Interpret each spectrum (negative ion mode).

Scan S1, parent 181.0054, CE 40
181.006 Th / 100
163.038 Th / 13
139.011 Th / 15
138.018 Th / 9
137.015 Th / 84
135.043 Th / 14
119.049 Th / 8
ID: Precursor loses CO2 to 137.015. Ion formula probably C9H6ClO2-. May be an in-source fragment. RT = 3.3 min

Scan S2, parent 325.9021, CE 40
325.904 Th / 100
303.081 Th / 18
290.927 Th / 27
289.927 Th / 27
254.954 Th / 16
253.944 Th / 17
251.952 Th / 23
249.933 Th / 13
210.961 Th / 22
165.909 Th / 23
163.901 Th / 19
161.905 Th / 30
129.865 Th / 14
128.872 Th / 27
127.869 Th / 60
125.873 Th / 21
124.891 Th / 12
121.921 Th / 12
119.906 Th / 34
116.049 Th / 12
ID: Likely inorganic or metal-containing ion. RT = 3.3 min

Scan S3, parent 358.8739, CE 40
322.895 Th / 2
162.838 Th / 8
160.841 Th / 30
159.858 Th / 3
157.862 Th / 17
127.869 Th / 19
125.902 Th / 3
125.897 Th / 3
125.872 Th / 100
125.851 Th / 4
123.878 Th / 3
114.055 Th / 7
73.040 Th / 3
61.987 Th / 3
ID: Likely inorganic or metal-containing ion. RT = 3.3 min

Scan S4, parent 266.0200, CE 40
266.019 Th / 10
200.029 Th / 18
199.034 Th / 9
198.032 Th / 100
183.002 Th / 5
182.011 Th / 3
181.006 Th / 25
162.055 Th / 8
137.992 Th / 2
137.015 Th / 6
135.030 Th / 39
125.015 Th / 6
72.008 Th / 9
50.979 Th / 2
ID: [M-H+HCOONa]- of C9H10ClNO2; best candidate, uncertain: 2-Chloro-phenylalanine, NC(Cc1ccccc1Cl)C(=O)O. Another ion of the same compound would help confirm this. RT = 3.2 min

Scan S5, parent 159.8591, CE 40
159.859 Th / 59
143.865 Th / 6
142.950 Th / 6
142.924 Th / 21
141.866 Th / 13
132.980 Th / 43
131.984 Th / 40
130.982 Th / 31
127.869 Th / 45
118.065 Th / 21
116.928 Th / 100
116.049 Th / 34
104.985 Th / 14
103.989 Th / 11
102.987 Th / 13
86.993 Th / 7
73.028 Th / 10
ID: Likely inorganic or metal-containing ion. The spectrum may be mixed. RT = 3.3 min

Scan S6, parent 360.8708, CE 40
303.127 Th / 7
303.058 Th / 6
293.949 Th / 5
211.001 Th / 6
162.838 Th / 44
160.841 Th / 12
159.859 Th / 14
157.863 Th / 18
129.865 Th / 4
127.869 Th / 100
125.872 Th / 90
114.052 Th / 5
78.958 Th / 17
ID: Likely inorganic or metal-containing ion. RT = 3.3 min

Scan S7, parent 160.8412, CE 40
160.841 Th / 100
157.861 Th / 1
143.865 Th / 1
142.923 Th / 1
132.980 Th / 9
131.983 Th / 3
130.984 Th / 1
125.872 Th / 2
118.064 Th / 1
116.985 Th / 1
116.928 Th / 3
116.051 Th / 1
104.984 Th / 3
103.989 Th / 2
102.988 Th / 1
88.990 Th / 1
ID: Likely inorganic or metal-containing ion. RT = 3.4 min

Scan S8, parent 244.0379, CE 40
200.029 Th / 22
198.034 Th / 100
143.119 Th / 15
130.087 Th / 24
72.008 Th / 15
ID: The ion is C10H11ClNO4-. A better scan would help confirm this. RT = 3.3 min

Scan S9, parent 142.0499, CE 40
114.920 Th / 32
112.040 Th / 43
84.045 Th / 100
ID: Precursor loses CH2O to 112.040. C6H8NO3-; most likely C6H9NO3 as [M-H]-. No structure assigned. RT = 3.3 min

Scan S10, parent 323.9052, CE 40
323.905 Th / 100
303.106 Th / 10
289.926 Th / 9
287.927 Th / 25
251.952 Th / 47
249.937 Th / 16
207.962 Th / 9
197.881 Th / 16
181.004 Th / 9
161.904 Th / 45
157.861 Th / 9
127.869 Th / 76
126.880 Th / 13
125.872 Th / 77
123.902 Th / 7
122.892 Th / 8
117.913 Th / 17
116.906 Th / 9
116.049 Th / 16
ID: Likely inorganic or metal-containing ion. RT = 3.3 min

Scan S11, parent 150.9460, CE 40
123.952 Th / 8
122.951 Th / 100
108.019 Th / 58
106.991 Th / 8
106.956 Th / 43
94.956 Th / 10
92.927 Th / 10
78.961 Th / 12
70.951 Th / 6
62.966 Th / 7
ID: Likely inorganic or metal-containing ion. The spectrum may be mixed. RT = 3.3 min

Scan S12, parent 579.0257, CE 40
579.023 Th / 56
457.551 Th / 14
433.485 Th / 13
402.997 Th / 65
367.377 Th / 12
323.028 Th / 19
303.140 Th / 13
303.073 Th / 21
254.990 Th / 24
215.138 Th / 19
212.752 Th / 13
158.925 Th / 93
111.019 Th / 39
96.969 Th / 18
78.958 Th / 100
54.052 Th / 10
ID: [M-H]- of C15H22N2O18P2; probably Uridine 5'-diphosphoglucuronic acid, O=C(O)C1OC(OP(=O)(O)OP(=O)(O)OCC2OC(n3ccc(=O)[nH]c3=O)C(O)C2O)C(O)C(O)C1O or a near isomer. RT = 3.4 min

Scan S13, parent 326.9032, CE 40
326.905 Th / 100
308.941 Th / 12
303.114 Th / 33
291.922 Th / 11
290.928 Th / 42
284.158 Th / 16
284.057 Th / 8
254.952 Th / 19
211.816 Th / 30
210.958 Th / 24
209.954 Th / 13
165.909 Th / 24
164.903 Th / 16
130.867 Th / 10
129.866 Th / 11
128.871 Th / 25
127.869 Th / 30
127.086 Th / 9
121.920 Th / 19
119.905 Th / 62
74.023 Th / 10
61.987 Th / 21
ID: Likely inorganic or metal-containing ion. RT = 3.3 min

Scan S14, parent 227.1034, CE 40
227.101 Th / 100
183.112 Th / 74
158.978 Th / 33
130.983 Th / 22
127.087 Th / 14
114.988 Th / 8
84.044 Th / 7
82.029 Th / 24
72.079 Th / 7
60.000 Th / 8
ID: Precursor loses CO2 to 183.112. [M-H]- of C10H16N2O4; probably Pyroglutamylvaline, CC(C)C(NC(=O)C1CCC(=O)N1)C(=O)O or a near isomer. Likely class: Carboxylic acids and derivatives. RT = 3.2 min.
Candidates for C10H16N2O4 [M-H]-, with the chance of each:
80% Pyroglutamylvaline, CC(C)C(NC(=O)C1CCC(=O)N1)C(=O)O
5% 2-[(5-oxopyrrolidine-2-carbonyl)amino]pentanoic acid, CCCC(NC(=O)C1CCC(=O)N1)C(=O)O
15% other

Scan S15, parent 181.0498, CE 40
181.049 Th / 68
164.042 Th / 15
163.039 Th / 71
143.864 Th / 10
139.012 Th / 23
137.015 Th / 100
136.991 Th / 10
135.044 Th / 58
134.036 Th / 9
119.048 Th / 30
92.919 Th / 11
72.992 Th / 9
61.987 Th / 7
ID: Precursor loses H2O to 163.039, CH2O2 to 135.044. The ion is C9H9O4-. The spectrum may be mixed. RT = 3.3 min

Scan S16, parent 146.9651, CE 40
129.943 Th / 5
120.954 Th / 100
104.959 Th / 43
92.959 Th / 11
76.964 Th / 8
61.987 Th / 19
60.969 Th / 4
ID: Likely inorganic or metal-containing ion. RT = 3.4 min

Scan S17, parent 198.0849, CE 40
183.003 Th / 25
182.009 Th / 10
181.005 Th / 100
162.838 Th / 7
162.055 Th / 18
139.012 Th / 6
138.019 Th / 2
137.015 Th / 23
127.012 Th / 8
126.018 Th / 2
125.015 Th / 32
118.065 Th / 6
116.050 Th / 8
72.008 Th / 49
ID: No confident formula. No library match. The spectrum may be mixed. RT = 3.3 min

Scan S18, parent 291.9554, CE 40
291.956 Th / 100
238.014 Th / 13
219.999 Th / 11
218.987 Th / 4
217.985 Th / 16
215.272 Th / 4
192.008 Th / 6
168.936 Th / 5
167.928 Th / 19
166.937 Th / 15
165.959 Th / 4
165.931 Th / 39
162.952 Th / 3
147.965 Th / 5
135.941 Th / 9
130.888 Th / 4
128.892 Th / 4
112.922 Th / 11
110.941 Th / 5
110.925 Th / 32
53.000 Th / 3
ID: Likely inorganic or metal-containing ion. RT = 3.4 min

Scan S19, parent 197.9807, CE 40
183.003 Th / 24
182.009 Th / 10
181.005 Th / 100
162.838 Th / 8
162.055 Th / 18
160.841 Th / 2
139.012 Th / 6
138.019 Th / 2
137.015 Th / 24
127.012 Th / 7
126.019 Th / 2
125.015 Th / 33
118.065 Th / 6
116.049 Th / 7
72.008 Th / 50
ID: No confident formula. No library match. The spectrum may be mixed. RT = 3.3 min

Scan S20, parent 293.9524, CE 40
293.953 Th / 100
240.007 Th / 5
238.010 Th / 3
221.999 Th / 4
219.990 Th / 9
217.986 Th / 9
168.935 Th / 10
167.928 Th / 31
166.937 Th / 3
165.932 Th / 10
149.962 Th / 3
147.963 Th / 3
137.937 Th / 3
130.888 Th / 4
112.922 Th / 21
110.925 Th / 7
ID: Likely inorganic or metal-containing ion. RT = 3.4 min

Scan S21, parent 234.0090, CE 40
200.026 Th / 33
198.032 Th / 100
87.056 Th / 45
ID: Precursor loses HCl to 198.032. Ion formula probably C9H10Cl2NO2-. A better scan would help confirm this. RT = 3.3 min

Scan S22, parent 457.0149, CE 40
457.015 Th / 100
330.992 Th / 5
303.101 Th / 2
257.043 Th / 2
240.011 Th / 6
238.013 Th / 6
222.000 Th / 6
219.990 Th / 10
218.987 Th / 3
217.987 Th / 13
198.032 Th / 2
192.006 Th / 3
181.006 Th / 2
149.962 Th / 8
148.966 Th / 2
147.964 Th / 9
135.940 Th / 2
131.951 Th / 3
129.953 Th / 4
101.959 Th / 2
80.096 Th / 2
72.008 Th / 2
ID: No confident formula. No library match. RT = 3.3 min

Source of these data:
Source: Homo sapiens
Mass spectrometer: Thermo Q Exactive HF-X Orbitrap
Sample: method: negative ion mode; strain: SNU-668 Erastin-resistant; material: gastric cancer cells; genotype: non-targeting control shRNA; sample source: NC6; treatment: Control
Title: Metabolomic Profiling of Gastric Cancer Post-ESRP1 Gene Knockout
